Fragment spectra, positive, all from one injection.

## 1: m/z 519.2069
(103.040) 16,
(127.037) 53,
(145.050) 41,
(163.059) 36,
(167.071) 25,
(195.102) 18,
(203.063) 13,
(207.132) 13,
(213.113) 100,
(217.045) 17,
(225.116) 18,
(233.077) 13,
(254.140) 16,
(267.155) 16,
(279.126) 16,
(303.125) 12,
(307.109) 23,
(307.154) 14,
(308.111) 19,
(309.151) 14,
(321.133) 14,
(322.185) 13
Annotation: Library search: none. Formula: undetermined. Losses from the precursor: C12H20O10 to 195.102. Retention time: 2.7 min.

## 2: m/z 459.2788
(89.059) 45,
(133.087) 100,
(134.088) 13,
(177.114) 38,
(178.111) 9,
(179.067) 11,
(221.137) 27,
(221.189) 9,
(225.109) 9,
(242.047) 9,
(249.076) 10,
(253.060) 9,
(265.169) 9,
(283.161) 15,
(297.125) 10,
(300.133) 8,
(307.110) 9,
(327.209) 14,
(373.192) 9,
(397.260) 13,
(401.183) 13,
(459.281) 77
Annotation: [M+H]+ of C20H42O11, probably decaethylene glycol, OCCOCCOCCOCCOCCOCCOCCOCCOCCOCCO. Likely class: Organooxygen compounds. Retention time: 2.8 min.
Peaks:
  459.281 precursor
  221.189 C15H25O+
  221.137 C10H21O5+ (piece *CCOCCOCCOCCOCCO)
  177.114 C8H17O4+ (piece *CCOCCOCCOCCO)
  133.087 C6H13O3+ (piece *CCOCCOCCO)
  89.059 C4H9O2+ (piece *CCOCCO)
Possible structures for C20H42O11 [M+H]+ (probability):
  decaethylene glycol, OCCOCCOCCOCCOCCOCCOCCOCCOCCOCCO (83%)
  none of these (17%)

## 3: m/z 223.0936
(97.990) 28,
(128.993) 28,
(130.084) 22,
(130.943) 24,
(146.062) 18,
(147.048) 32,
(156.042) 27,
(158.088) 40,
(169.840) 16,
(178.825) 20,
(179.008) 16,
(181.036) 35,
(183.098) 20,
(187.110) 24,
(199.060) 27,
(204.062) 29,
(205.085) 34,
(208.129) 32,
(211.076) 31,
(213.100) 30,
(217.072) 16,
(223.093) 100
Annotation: Tentative composition C10H16NaO4+. Another ion of the same compound would help confirm this. Much of the strong signal is not assigned to this ion. Retention time: 1.6 min.

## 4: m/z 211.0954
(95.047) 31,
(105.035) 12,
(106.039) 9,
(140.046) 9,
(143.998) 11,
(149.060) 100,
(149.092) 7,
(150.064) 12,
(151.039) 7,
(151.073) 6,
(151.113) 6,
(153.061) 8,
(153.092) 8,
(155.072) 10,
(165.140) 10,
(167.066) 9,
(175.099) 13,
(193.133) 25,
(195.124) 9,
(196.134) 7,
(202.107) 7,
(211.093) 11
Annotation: Composition C11H15O4+; not identified further. A better scan would help confirm this. Retention time: 2.2 min.

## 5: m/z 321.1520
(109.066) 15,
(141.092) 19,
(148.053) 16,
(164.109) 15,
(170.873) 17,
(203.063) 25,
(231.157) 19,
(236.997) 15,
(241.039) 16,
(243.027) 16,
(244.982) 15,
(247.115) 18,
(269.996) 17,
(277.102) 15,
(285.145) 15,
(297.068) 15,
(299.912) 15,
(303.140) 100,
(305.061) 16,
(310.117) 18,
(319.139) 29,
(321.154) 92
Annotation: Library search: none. Formula: undetermined. Losses from the precursor: H2O to 303.140. By mass alone: 141.092 C8H13O2+. Retention time: 2.1 min.

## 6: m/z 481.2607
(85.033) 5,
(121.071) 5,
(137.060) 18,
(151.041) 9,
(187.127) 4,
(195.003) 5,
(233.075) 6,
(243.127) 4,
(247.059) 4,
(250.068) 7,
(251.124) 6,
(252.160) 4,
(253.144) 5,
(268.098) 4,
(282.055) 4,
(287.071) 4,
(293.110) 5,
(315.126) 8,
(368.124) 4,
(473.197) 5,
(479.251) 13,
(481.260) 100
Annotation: Tentative composition C20H42NaO11+. Another ion of the same compound would help confirm this. Retention time: 2.7 min.

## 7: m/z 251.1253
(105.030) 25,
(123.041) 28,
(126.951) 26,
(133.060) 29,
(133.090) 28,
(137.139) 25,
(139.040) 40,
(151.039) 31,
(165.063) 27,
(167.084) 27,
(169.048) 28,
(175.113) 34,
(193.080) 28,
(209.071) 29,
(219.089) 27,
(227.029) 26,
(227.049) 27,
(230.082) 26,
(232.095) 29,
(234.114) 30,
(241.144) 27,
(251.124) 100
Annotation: Tentative composition C12H20NaO4+. Another ion of the same compound would help confirm this. Much of the strong signal is not assigned to this ion. Retention time: 2.2 min.

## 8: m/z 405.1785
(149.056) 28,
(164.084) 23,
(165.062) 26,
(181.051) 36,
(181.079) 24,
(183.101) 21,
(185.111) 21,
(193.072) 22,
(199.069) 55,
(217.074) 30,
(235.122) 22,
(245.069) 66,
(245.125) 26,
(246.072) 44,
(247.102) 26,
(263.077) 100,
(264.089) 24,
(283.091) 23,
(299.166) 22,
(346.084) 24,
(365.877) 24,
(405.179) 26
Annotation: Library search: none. Candidate ion formulas, none certain: C19H25N4O6+ 0.10. Retention time: 1.5 min.

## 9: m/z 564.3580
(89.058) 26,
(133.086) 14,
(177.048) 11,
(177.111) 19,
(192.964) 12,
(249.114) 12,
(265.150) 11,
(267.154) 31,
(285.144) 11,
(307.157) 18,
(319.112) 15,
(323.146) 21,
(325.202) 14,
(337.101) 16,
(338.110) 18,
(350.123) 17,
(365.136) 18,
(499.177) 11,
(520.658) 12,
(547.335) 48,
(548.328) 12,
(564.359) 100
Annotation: Tentative composition C24H54NO13+. A better scan would help confirm this. Retention time: 3.0 min.

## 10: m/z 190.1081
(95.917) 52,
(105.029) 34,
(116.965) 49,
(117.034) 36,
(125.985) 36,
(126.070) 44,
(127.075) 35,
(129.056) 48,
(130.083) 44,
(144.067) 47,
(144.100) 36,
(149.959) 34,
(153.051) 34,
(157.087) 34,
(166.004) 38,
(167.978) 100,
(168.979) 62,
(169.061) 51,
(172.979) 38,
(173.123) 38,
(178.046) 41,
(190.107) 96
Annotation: Tentative composition C8H16NO4+. Much of the strong signal is not assigned to this ion. Retention time: 1.2 min.

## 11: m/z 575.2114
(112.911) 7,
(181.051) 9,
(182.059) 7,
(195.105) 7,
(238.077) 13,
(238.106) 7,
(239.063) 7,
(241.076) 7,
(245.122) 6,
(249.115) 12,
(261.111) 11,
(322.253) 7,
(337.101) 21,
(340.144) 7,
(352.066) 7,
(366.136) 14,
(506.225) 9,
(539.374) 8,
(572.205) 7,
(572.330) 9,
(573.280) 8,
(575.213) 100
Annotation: Tentative composition C27H36NaO12+. The call may need more than this one scan. Retention time: 2.9 min.

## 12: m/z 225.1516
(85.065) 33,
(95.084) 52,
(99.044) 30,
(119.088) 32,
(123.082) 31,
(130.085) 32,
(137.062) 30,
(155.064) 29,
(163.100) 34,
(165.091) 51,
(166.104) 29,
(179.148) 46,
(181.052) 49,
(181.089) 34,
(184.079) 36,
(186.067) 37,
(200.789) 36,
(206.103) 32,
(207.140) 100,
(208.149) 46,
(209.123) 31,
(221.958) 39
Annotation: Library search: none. Formula: undetermined. Losses from the precursor: H2O to 207.140. By mass alone: 123.082 C8H11O+. Retention time: 2.6 min.

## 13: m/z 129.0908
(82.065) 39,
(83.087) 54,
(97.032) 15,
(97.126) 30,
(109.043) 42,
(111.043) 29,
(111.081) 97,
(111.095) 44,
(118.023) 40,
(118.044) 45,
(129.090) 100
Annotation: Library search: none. Formula: undetermined. Losses from the precursor: H2O to 111.081. By mass alone: 83.087 C6H11+. Retention time: 2.2 min.

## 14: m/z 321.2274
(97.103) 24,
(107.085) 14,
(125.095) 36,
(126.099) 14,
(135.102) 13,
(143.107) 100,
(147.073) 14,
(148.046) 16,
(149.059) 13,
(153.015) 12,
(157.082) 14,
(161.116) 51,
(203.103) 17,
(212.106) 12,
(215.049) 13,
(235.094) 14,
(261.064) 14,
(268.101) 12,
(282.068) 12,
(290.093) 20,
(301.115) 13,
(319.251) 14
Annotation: Composition C16H33O6+; not identified further. A better scan would help confirm this. Much of the strong signal is not assigned to this ion. Retention time: 2.8 min.

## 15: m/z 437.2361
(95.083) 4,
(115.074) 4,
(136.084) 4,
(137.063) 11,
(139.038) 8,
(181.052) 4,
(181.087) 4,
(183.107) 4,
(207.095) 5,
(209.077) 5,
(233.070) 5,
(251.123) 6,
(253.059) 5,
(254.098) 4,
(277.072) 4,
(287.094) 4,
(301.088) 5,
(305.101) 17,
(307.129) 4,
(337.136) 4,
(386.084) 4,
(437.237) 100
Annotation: Tentative composition C18H38NaO10+. Another ion of the same compound would help confirm this. Retention time: 2.6 min.

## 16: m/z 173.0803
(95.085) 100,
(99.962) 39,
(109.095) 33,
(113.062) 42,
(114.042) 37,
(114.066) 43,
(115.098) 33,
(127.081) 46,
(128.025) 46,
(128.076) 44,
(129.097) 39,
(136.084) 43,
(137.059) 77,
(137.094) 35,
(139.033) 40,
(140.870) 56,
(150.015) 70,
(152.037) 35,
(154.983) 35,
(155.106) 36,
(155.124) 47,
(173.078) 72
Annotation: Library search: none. Formula: undetermined. Losses from the precursor: 2 H2O to 137.059. Retention time: 1.0 min.

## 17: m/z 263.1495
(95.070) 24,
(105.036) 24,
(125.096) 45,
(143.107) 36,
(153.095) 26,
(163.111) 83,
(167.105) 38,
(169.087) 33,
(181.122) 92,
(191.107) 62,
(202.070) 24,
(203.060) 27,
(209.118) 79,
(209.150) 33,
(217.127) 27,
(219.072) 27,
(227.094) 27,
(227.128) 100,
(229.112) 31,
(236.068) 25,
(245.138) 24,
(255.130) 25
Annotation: Composition C12H23O6+; not identified further. Retention time: 2.7 min.

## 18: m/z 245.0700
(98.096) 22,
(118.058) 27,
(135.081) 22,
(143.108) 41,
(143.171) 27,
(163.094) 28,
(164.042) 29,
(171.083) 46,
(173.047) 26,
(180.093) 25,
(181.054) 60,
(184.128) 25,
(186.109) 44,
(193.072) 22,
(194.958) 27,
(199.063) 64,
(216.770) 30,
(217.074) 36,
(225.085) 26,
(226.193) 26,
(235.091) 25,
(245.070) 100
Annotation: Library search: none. Formula: undetermined. Losses from the precursor: CO to 217.074, CH2O2 to 199.063, CH2O2 + H2O to 181.054. By mass alone: 98.096 C6H12N+. Retention time: 1.8 min.

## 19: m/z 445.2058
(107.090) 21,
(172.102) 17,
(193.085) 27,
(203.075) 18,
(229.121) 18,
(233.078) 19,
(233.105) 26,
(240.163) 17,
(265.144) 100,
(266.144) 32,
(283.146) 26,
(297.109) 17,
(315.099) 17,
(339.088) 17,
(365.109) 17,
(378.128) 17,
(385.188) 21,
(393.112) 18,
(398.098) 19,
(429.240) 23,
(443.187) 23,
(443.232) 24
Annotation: Composition C21H33O10+; not identified further. A better scan would help confirm this. Much of the strong signal is not assigned to this ion. Retention time: 2.7 min.

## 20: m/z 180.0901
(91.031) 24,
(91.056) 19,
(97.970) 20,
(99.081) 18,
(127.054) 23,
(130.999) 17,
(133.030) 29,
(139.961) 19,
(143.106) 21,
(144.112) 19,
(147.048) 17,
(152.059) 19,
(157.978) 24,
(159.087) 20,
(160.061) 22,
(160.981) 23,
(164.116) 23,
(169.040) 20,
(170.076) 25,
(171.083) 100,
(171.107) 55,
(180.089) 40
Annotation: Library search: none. Formula: undetermined. Losses from the precursor: C2H4 to 152.059, HCl to 144.112. Retention time: 1.5 min.

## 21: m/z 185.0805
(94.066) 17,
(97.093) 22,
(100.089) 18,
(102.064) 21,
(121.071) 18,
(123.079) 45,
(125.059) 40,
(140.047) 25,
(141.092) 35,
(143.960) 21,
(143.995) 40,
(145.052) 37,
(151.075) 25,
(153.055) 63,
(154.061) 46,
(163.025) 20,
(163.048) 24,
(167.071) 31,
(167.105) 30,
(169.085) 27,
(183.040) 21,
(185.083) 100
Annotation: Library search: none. Formula: undetermined. Losses from the precursor: CH4O to 153.055, C2H4O2 to 125.059. By mass alone: 141.092 C8H13O2+, 94.066 C6H8N+. Retention time: 2.3 min.

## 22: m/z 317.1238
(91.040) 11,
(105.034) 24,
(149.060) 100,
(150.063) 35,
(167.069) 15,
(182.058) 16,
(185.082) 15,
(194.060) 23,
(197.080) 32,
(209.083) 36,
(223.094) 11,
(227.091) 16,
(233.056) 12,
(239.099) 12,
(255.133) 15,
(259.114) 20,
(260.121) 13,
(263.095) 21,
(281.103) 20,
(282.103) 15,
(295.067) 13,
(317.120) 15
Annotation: Composition C14H21O8+; not identified further. A better scan would help confirm this. Retention time: 2.3 min.

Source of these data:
Source: Homo sapiens
Mass spectrometer: maXis (Bruker Daltonics maXis series)
Study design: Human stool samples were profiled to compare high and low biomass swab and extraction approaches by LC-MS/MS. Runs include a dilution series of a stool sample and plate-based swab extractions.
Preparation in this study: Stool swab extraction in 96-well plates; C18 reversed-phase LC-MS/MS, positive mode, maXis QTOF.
Material: human stool
Dataset: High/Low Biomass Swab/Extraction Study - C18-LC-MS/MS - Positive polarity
Keywords: HighBiomass, LowBiomass
